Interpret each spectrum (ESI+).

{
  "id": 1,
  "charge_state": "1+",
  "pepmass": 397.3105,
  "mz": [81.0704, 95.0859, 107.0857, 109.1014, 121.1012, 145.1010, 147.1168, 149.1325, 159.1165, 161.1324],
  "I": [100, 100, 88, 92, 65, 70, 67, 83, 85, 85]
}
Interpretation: By mass alone: 161.1324 C12H17+, 159.1165 C12H15+, 149.1325 C11H17+, 145.1010 C11H13+, 109.1014 C8H13+, 107.0857 C8H11+, 95.0859 C7H11+, 81.0704 C6H9+. No formula scored well. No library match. Eluted at 5.6 min.

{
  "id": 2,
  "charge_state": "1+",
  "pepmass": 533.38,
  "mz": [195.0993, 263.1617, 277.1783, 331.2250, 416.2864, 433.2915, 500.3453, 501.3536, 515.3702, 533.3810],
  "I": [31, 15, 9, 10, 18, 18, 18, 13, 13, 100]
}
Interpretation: No formula scored well. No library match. Eluted at 5.7 min.

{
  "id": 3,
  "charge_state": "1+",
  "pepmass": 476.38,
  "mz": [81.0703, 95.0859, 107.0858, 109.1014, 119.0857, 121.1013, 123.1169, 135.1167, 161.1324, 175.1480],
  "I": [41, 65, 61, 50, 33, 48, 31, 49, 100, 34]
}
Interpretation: Ion formula C30H51O4+; adduct and structure open. The selected precursor is its M+1 isotope peak. (p = 0.91). Eluted at 5.8 min.

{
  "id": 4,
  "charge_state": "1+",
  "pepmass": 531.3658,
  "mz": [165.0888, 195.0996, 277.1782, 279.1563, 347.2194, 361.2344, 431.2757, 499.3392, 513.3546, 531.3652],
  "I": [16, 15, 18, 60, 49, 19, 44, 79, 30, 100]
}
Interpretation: No formula scored well. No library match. Eluted at 5.9 min.

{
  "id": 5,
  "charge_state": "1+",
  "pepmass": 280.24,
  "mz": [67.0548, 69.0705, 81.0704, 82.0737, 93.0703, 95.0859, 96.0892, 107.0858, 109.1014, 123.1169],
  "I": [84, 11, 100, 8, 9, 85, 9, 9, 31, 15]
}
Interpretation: By mass alone: 123.1169 C9H15+, 109.1014 C8H13+, 107.0858 C8H11+, 95.0859 C7H11+, 93.0703 C7H9+, 81.0704 C6H9+, 69.0705 C5H9+, 67.0548 C5H7+. No formula scored well. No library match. Eluted at 5.7 min.

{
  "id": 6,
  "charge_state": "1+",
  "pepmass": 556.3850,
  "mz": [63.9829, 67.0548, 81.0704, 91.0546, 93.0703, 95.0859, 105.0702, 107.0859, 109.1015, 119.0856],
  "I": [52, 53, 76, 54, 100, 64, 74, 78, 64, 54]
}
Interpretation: By mass alone: 119.0856 C9H11+, 109.1015 C8H13+, 107.0859 C8H11+, 105.0702 C8H9+, 95.0859 C7H11+, 93.0703 C7H9+, 91.0546 C7H7+, 81.0704 C6H9+, 67.0548 C5H7+. Possible markers: 91.0546 (benzyl or tropylium). No formula scored well. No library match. Eluted at 5.8 min.

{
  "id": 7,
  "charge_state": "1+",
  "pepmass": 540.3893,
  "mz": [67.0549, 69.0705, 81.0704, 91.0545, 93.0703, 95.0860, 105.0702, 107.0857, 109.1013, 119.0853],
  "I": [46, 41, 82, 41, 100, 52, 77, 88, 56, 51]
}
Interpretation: By mass alone: 119.0853 C9H11+, 109.1013 C8H13+, 107.0857 C8H11+, 105.0702 C8H9+, 95.0860 C7H11+, 93.0703 C7H9+, 91.0545 C7H7+, 81.0704 C6H9+, 69.0705 C5H9+, 67.0549 C5H7+. Possible markers: 91.0545 (benzyl or tropylium). No formula scored well. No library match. Eluted at 6.0 min.

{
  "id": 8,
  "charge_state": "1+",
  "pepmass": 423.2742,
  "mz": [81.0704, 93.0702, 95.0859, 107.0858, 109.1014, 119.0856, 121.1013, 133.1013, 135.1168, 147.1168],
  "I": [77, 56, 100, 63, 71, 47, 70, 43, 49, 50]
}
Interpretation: By mass alone: 119.0856 C9H11+, 109.1014 C8H13+, 107.0858 C8H11+, 95.0859 C7H11+, 93.0702 C7H9+, 81.0704 C6H9+. No formula scored well. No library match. Eluted at 5.9 min.

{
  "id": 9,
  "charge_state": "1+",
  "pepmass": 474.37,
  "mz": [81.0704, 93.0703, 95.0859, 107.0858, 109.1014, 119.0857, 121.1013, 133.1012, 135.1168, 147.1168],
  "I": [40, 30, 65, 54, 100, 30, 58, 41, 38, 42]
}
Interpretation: By mass alone: 119.0857 C9H11+, 109.1014 C8H13+, 107.0858 C8H11+, 95.0859 C7H11+, 93.0703 C7H9+, 81.0704 C6H9+. No formula scored well. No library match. Eluted at 5.8 min.

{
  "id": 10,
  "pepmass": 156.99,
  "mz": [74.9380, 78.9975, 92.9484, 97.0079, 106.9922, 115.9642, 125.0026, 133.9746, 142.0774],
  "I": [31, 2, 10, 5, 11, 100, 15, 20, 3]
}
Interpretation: Likely inorganic or metal-containing ion. This scan alone may not settle the call. (p = 0.71). Eluted at 5.6 min.

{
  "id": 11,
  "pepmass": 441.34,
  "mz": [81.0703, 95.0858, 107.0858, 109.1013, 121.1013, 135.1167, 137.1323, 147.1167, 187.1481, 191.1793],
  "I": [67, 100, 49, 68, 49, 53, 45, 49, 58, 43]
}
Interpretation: By mass alone: 137.1323 C10H17+, 109.1013 C8H13+, 107.0858 C8H11+, 95.0858 C7H11+, 81.0703 C6H9+. No formula scored well. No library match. Eluted at 5.8 min.

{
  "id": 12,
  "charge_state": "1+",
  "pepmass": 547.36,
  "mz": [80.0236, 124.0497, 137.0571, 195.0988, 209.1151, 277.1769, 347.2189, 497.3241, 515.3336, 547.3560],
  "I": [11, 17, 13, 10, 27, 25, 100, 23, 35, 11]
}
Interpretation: By mass alone: 80.0236 C3H2N3+. No formula scored well. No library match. Eluted at 5.8 min.

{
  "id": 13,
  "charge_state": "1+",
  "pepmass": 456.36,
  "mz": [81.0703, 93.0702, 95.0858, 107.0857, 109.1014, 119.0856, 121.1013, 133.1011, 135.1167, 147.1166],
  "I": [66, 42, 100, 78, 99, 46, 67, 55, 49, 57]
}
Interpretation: By mass alone: 119.0856 C9H11+, 109.1014 C8H13+, 107.0857 C8H11+, 95.0858 C7H11+, 93.0702 C7H9+, 81.0703 C6H9+. No formula scored well. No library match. Eluted at 5.8 min.

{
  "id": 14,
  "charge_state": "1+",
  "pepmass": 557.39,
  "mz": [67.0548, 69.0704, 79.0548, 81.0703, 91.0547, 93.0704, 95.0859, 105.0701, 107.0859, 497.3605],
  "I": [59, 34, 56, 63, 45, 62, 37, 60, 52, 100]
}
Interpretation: Tentative composition C30H54NO8+. The selected precursor is its M+1 isotope peak. (p = 0.58). Eluted at 6.0 min.

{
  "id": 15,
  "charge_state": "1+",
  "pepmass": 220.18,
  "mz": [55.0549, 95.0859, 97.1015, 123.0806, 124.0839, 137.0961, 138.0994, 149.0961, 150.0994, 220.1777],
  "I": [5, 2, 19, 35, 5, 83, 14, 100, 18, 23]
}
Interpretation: By mass alone: 97.1015 C7H13+. No formula scored well. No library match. Eluted at 5.7 min.

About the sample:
Organism or sample type: Euphorbiaceae
Instrument: Q-Exactive Plus
Preparation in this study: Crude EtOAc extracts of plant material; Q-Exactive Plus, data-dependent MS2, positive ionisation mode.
Setting: New Caledonia
Material: plant crude extract
Extract: ethyl acetate
Method: Q-Exactive Plus, ddMS2, positive mode
Study: New Caledonian Euphorbiaceae part1
Repository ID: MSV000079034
